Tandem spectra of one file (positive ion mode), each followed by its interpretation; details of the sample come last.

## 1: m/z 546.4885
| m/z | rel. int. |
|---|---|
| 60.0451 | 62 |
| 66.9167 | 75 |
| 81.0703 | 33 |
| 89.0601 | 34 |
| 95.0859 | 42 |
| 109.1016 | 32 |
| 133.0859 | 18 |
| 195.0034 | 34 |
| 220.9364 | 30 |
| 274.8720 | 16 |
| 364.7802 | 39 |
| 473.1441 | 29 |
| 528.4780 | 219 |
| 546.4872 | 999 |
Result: Ion C35H64NO3+, likely [M+H]+ of C35H63NO3; structure open. Eluted at 2690 s.
Peak assignments: 60.0451 C2H6NO+ | 81.0703 C6H9+ | 95.0859 C7H11+ | 109.1016 C8H13+ | 528.4780 C35H62NO2+ (loss of H2O) | 546.4872 C35H64NO3+ precursor

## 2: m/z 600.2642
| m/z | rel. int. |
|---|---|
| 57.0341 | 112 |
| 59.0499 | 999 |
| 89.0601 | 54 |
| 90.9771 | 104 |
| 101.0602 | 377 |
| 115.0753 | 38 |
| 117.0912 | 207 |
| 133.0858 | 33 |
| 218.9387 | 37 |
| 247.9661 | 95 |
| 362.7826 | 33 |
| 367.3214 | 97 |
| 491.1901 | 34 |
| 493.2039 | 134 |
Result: Small ions: 117.0912 C6H13O2+, 101.0602 C5H9O2+, 89.0601 C4H9O2+, 57.0341 C3H5O+. Eluted at 2694 s.

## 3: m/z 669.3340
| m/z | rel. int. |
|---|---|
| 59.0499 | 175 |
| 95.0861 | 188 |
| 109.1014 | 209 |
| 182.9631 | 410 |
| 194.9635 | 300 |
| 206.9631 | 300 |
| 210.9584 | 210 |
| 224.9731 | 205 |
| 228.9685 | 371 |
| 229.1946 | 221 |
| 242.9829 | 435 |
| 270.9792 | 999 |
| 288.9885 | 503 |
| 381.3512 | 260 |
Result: Small ions: 109.1014 C8H13+, 95.0861 C7H11+. Eluted at 2681 s.

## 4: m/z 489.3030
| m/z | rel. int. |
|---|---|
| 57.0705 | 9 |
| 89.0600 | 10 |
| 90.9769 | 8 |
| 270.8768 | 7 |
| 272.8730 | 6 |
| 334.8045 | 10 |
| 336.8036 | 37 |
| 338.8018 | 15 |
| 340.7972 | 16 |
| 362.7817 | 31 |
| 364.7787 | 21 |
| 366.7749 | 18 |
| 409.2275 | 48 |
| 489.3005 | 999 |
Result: Small ions: 89.0600 C4H9O2+, 57.0705 C4H9+. Eluted at 2683 s.

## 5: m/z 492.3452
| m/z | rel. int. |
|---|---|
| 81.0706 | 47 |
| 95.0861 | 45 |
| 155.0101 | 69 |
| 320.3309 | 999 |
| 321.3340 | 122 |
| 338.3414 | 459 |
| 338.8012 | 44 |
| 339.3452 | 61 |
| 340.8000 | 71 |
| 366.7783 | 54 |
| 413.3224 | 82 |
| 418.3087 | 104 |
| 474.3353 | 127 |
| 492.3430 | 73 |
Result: Composition C25H51NO6P+; not identified further. Eluted at 2695 s.

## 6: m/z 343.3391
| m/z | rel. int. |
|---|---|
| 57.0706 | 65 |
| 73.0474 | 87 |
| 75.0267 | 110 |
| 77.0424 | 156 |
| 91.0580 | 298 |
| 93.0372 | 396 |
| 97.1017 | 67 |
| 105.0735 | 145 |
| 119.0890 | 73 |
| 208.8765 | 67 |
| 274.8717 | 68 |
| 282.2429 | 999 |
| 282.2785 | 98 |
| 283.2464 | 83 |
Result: Small ions: 97.1017 C7H13+. Eluted at 2695 s.

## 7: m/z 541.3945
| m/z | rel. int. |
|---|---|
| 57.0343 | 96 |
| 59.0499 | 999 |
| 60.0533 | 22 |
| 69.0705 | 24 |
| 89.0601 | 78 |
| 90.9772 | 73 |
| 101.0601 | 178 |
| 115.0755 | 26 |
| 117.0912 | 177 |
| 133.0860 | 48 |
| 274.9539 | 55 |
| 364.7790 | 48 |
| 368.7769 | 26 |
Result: [M+H]+ of C27H56O10; best candidate, uncertain: PPG (9), CC(O)COC(C)COC(C)COC(C)COC(C)COC(C)COC(C)COC(C)COC(C)CO. Likely class: Organooxygen compounds. Eluted at 2679 s.
Ranked candidates for C27H56O10 [M+H]+: PPG (9), CC(O)COC(C)COC(C)COC(C)COC(C)COC(C)COC(C)COC(C)COC(C)CO (0.63) | not listed (0.37)
Peak assignments: 57.0343 C3H5O+ | 59.0499 C3H7O+ | 89.0601 C4H9O2+ | 101.0601 C5H9O2+ | 117.0912 C6H13O2+ | 133.0860 C6H13O3+

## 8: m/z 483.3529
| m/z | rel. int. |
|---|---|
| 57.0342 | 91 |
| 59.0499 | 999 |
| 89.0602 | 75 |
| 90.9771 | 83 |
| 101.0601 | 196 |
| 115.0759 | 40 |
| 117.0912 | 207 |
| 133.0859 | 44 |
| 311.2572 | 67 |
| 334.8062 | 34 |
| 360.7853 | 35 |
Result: [M+H]+ of C24H50O9; probably PPG (8), CC(O)COC(C)COC(C)COC(C)COC(C)COC(C)COC(C)COC(C)CO or a near isomer. Eluted at 2691 s.
Ranked candidates for C24H50O9 [M+H]+: PPG (8), CC(O)COC(C)COC(C)COC(C)COC(C)COC(C)COC(C)COC(C)CO (0.23) | CC(O)COC(C)COC(C)COC(C)COCC(C)OCC(C)OCC(C)OCC(C)O (0.13) | not listed (0.64)
Peak assignments: 57.0342 C3H5O+ | 59.0499 C3H7O+ | 89.0602 C4H9O2+ | 101.0601 C5H9O2+ | 115.0759 C6H11O2+ | 117.0912 C6H13O2+ | 133.0859 C6H13O3+

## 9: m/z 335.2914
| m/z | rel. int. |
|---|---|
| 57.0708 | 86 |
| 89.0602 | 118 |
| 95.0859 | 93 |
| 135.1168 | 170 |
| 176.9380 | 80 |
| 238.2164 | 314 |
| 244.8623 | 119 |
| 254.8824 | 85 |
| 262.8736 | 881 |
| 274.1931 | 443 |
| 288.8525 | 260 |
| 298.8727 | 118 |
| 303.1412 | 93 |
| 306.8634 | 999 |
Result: Small ions: 135.1168 C10H15+, 95.0859 C7H11+, 89.0602 C4H9O2+. Eluted at 2694 s.

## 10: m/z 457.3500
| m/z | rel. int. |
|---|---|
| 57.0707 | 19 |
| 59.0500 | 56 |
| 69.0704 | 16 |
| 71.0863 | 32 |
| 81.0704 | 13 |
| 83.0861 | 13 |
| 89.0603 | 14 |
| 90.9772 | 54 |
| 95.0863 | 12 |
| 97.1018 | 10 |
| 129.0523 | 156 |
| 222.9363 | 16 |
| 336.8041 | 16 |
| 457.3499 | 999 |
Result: Small ions: 97.1018 C7H13+, 95.0863 C7H11+, 89.0603 C4H9O2+, 83.0861 C6H11+, 81.0704 C6H9+, 71.0863 C5H11+, 69.0704 C5H9+. Eluted at 2682 s.

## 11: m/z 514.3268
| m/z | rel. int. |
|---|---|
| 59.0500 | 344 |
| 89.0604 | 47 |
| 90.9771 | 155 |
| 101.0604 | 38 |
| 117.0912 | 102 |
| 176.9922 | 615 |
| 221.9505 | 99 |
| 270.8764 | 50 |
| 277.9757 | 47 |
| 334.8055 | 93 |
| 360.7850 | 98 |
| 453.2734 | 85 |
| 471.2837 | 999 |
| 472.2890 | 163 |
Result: Composition C25H50NNaO6P+; not identified further. Eluted at 2690 s.

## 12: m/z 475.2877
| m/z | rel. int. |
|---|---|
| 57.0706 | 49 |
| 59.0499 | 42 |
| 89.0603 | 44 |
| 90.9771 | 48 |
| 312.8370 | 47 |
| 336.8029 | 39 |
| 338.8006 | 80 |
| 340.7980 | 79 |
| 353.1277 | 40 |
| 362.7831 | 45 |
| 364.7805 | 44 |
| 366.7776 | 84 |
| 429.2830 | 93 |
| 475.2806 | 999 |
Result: Mass differences fit CH2O2 to 429.2830. Small ions: 89.0603 C4H9O2+, 57.0706 C4H9+. Eluted at 2691 s.

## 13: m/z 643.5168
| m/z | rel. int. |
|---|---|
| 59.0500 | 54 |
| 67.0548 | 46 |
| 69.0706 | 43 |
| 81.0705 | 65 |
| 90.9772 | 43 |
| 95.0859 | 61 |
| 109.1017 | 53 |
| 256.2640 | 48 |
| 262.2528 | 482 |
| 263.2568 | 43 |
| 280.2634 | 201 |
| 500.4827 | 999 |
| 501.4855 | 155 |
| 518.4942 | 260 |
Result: [M+H]+ of C36H71N2O5P; a weak lead is CCCCCCCCCC=CCCC=CC(O)C(COP(=O)(O)CCN)NC(=O)CCCCCCCCCCCCCCC or something close to it. Likely class: Sphingolipids. Eluted at 2684 s.
Ranked candidates for C36H71N2O5P [M+H]+: CCCCCCCCCC=CCCC=CC(O)C(COP(=O)(O)CCN)NC(=O)CCCCCCCCCCCCCCC (0.38) | not listed (0.62)
Peak assignments: 59.0500 C3H7O+ | 67.0548 C5H7+ | 69.0706 C5H9+ | 81.0705 C6H9+ | 95.0859 C7H11+ | 109.1017 C8H13+ | 256.2640 C16H34NO+ | 262.2528 C18H32N+ | 280.2634 C18H34NO+ | 500.4827 C34H62NO+ | 518.4942 C34H64NO2+

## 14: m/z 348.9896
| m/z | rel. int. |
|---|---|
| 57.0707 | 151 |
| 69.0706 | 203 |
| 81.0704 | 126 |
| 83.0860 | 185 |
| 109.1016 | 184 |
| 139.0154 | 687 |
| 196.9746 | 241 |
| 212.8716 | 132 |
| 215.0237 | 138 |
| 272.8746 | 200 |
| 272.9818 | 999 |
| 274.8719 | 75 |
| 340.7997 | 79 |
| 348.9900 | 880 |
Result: Composition C9H18Cl3NaO4P+; not identified further. Eluted at 2687 s.

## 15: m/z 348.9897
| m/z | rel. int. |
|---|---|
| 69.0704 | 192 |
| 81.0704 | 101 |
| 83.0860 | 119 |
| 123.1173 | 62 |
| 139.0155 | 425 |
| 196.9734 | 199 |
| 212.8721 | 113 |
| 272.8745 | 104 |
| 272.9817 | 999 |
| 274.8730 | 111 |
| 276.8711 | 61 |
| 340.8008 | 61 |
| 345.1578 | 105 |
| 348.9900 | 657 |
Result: Composition C9H18Cl3NaO4P+; not identified further. Eluted at 2678 s.

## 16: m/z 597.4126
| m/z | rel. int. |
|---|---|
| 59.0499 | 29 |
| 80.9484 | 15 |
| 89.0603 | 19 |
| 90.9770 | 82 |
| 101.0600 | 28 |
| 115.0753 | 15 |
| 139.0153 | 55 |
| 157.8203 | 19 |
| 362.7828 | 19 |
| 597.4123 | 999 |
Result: Small ions: 115.0753 C6H11O2+, 101.0600 C5H9O2+, 89.0603 C4H9O2+, 59.0499 C3H7O+. Eluted at 2694 s.

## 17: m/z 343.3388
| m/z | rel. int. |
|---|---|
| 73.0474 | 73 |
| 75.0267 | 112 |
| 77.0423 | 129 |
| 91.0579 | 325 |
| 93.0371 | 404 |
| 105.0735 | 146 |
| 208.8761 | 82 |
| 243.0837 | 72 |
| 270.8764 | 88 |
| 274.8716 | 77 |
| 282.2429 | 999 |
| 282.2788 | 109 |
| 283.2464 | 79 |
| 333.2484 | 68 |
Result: No confident match or formula. Eluted at 2689 s.

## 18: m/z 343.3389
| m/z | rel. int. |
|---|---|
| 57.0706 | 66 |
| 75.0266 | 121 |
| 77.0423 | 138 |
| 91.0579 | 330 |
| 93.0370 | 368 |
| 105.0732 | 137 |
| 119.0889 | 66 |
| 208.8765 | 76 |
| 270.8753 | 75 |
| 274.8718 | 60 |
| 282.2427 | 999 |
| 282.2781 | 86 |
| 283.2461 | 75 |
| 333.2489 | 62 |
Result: No annotation. Eluted at 2678 s.

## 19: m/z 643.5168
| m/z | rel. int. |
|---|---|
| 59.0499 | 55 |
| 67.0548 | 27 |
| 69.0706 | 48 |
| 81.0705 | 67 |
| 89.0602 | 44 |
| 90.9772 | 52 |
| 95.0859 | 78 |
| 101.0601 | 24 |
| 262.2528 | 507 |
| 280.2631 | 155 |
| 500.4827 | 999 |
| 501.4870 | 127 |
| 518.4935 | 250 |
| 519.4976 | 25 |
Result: [M+H]+ of C36H71N2O5P; a weak lead is CCCCCCCCCC=CCCC=CC(O)C(COP(=O)(O)CCN)NC(=O)CCCCCCCCCCCCCCC or something close to it. Likely class: Sphingolipids. Eluted at 2695 s.
Ranked candidates for C36H71N2O5P [M+H]+: CCCCCCCCCC=CCCC=CC(O)C(COP(=O)(O)CCN)NC(=O)CCCCCCCCCCCCCCC (0.38) | not listed (0.62)
Peak assignments: 59.0499 C3H7O+ | 69.0706 C5H9+ | 81.0705 C6H9+ | 95.0859 C7H11+ | 262.2528 C18H32N+ | 500.4827 C34H62NO+ | 518.4935 C34H64NO2+

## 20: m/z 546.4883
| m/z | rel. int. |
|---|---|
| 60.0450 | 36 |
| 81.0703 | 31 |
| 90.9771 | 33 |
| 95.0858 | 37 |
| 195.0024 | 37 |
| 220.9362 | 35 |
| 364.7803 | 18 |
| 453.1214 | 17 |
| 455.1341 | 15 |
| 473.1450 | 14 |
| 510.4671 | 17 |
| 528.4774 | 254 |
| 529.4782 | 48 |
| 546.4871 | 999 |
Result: Ion C35H64NO3+, likely [M+H]+ of C35H63NO3; structure open. Eluted at 2679 s.
Peak assignments: 60.0450 C2H6NO+ | 81.0703 C6H9+ | 95.0858 C7H11+ | 510.4671 C35H60NO+ (loss of 2 H2O) | 528.4774 C35H62NO2+ (loss of H2O) | 546.4871 C35H64NO3+ precursor

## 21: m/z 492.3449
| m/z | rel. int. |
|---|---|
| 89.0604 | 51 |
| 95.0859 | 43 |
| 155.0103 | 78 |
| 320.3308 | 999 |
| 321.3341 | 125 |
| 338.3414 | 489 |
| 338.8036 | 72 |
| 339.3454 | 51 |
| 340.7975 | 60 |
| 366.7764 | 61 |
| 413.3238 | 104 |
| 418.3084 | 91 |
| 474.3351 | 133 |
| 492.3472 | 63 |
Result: Composition C25H51NO6P+; not identified further. Eluted at 2684 s.

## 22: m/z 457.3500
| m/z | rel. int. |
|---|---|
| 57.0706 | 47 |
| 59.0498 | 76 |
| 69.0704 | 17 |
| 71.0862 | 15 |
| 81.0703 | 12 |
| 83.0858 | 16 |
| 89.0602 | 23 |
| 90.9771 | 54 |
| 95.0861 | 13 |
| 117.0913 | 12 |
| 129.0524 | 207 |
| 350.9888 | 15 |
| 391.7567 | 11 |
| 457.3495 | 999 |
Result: Tentative formulas, best first: C24H50NaO6+, score 0.18. Small ions: 117.0913 C6H13O2+, 95.0861 C7H11+, 89.0602 C4H9O2+, 83.0858 C6H11+, 81.0703 C6H9+, 71.0862 C5H11+, 69.0704 C5H9+, 59.0498 C3H7O+. Eluted at 2688 s.

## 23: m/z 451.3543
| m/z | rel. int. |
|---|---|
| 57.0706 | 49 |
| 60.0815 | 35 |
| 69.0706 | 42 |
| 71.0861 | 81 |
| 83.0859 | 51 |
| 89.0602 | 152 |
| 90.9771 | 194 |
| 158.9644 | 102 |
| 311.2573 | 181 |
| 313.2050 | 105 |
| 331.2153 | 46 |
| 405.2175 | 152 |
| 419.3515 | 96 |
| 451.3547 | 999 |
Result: Small ions: 89.0602 C4H9O2+, 83.0859 C6H11+, 71.0861 C5H11+, 69.0706 C5H9+. Eluted at 2690 s.

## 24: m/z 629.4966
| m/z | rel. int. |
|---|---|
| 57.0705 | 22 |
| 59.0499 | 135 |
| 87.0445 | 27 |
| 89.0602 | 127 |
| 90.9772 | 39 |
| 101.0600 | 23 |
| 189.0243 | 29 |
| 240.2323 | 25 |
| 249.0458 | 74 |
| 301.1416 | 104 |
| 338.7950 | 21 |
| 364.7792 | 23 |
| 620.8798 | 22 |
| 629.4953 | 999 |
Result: Small ions: 101.0600 C5H9O2+, 89.0602 C4H9O2+, 87.0445 C4H7O2+, 57.0705 C4H9+. Eluted at 2685 s.

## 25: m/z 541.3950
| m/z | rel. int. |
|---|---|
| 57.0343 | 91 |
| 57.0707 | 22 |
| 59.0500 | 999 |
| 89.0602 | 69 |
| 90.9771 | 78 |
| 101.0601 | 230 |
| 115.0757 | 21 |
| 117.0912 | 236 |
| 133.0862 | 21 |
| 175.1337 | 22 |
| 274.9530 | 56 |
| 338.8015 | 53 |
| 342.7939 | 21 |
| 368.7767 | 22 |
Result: [M+H]+ of C27H56O10; best candidate, uncertain: PPG (9), CC(O)COC(C)COC(C)COC(C)COC(C)COC(C)COC(C)COC(C)COC(C)CO. Eluted at 2685 s.
Ranked candidates for C27H56O10 [M+H]+: PPG (9), CC(O)COC(C)COC(C)COC(C)COC(C)COC(C)COC(C)COC(C)COC(C)CO (0.63) | not listed (0.37)
Peak assignments: 57.0343 C3H5O+ | 59.0500 C3H7O+ | 89.0602 C4H9O2+ | 101.0601 C5H9O2+ | 117.0912 C6H13O2+

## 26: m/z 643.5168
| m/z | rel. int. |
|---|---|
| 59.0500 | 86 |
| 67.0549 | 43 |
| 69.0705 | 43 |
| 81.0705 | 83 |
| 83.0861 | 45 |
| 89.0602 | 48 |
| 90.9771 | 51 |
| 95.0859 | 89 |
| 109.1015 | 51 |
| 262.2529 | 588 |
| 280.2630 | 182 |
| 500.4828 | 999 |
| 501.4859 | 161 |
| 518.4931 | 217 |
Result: [M+H]+ of C36H71N2O5P; a weak lead is CCCCCCCCCC=CCCC=CC(O)C(COP(=O)(O)CCN)NC(=O)CCCCCCCCCCCCCCC or something close to it. Likely class: Sphingolipids. Eluted at 2679 s.
Ranked candidates for C36H71N2O5P [M+H]+: CCCCCCCCCC=CCCC=CC(O)C(COP(=O)(O)CCN)NC(=O)CCCCCCCCCCCCCCC (0.38) | not listed (0.62)
Peak assignments: 59.0500 C3H7O+ | 67.0549 C5H7+ | 69.0705 C5H9+ | 81.0705 C6H9+ | 83.0861 C6H11+ | 95.0859 C7H11+ | 109.1015 C8H13+ | 262.2529 C18H32N+ | 500.4828 C34H62NO+ | 518.4931 C34H64NO2+

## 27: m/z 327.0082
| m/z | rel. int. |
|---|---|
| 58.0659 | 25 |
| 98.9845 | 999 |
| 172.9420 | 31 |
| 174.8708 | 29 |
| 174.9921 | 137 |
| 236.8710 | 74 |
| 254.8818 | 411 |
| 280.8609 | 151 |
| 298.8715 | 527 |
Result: Ion formula probably C9H19Cl3O4P+. Likely class: Organic phosphoric acids and derivatives. Eluted at 2681 s.
Ranked candidates for C9H18Cl3O4P [M+H]+: Tris(1-chloro-2-propyl)phosphate, CC(CCl)OP(=O)(OC(C)CCl)OC(C)CCl (0.22) | not listed (0.78)

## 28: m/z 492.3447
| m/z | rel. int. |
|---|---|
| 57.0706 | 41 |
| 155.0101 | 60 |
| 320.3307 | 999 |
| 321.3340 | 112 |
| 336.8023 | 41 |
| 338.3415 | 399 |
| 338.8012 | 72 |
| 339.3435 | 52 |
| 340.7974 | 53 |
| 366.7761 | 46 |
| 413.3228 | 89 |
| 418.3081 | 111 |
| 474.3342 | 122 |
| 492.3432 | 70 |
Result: Composition C25H51NO6P+; not identified further. Eluted at 2689 s.

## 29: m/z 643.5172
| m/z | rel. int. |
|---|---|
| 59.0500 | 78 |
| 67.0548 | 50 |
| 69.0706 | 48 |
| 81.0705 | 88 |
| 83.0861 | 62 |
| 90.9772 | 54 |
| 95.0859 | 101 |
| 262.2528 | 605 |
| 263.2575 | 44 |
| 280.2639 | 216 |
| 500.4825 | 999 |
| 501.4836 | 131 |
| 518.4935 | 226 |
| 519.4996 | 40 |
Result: [M+H]+ of C36H71N2O5P; a weak lead is CCCCCCCCCC=CCCC=CC(O)C(COP(=O)(O)CCN)NC(=O)CCCCCCCCCCCCCCC or something close to it. Likely class: Sphingolipids. Eluted at 2690 s.
Ranked candidates for C36H71N2O5P [M+H]+: CCCCCCCCCC=CCCC=CC(O)C(COP(=O)(O)CCN)NC(=O)CCCCCCCCCCCCCCC (0.38) | not listed (0.62)
Peak assignments: 59.0500 C3H7O+ | 67.0548 C5H7+ | 69.0706 C5H9+ | 81.0705 C6H9+ | 83.0861 C6H11+ | 95.0859 C7H11+ | 262.2528 C18H32N+ | 280.2639 C18H34NO+ | 500.4825 C34H62NO+ | 518.4935 C34H64NO2+

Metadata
Species: Bathymodiolus puteoserpentis
Mass spectrometer: Q Exactive
Preparation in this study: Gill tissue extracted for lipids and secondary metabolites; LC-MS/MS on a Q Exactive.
Material: gill tissue
Dataset: Bathymodiolus comp
Tags: metabolomics
